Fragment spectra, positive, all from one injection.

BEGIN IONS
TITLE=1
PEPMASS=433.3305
107.085 43 C8H11+
109.101 76 C8H13+
119.085 52 C9H11+
121.101 74 C9H13+
133.101 55 C10H13+
135.116 53 C10H15+
137.096 44 C9H13O+
159.116 45 C12H15+
383.294 49 C26H39O2+ (loss of CH6O2)
419.331 100
END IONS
Ion formula C27H45O4+; adduct and structure open. Confidence 1.00. Retention 608 s.
Possible structures for C27H44O4 [M+H]+ (probability): 0.15 Calcitetrol, C=C1C(=CC=C2CCCC3(C)C2CCC3C(C)CCC(O)C(C)(C)O)CC(O)CC1O; 0.85 something else

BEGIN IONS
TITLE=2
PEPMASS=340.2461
114.054 20 C5H8NO2+
126.054 18 C6H8NO2+
128.070 62 C6H10NO2+
140.070 12 C7H10NO2+
154.049 48 C7H8NO3+
172.060 22 C7H10NO4+
322.237 100 C19H32NO3+ (loss of H2O)
323.241 20
338.232 46
338.268 72
END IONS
Likely formula C19H33NO4 ([M+H]+, ion C19H34NO4+). Confidence 0.75. Retention 624 s.

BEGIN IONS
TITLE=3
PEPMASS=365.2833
95.085 8 C7H11+
109.101 8 C8H13+
114.055 12
121.100 9 C9H13+
157.100 9 C12H13+
159.116 8
171.117 9 C13H15+
213.162 8
363.268 9
365.284 100 C26H37O+ (precursor)
END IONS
Tentative composition C26H37O+. Confidence 0.51. Retention 650 s.

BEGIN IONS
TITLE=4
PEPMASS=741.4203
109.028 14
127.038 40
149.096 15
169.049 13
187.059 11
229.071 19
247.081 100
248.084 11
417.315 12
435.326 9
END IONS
Losses from the precursor: C12H20O10 to 417.315. Candidate ion formulas, none certain: C42H61O11+ (score 0.46, explains 97%). Retention 651 s.

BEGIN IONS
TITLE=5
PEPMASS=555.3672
83.049 28 C5H7O+
185.132 17 C14H17+
307.242 49 C23H31+
325.252 19 C23H33O+
405.315 61 C29H41O+
406.318 19
423.326 25 C29H43O2+
457.294 100 C28H41O5+ (loss of C6H10O)
458.298 27
555.368 80 C34H51O6+ (precursor)
END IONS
Tentative composition C34H51O6+. Confidence 0.65. Retention 652 s.

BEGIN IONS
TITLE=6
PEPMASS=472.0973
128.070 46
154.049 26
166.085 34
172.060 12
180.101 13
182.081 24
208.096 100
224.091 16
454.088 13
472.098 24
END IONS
Losses from the precursor: H2O to 454.088. Retention 652 s.

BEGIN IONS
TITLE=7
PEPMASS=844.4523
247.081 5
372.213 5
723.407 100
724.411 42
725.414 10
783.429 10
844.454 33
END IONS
Likely formula C44H68O14 ([M+Na]+, ion C44H68NaO14+). Likely class: Prenol lipids. The selected precursor is its M+1 isotope peak. Confidence 0.92. Retention 674 s.

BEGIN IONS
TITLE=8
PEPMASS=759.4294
109.028 10 C6H5O2+
127.038 52 C6H7O3+
149.095 15 C10H13O+
169.049 16 C8H9O4+
187.059 16 C8H11O5+
229.070 19 C10H13O6+
229.195 15 C17H25+
245.153 15 C16H21O2+
247.080 100 C10H15O7+
699.409 13 C40H59O10+ (loss of C2H4O2)
END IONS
Tentative composition C42H63O12+. Confidence 0.80. Retention 685 s.

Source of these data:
Species: Melophlus (sponge)
Material: frozen sponge tissue
Setting: Guam
Method: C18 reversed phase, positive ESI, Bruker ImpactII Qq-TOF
Extract: dichloromethane-methanol (1:1)
Title: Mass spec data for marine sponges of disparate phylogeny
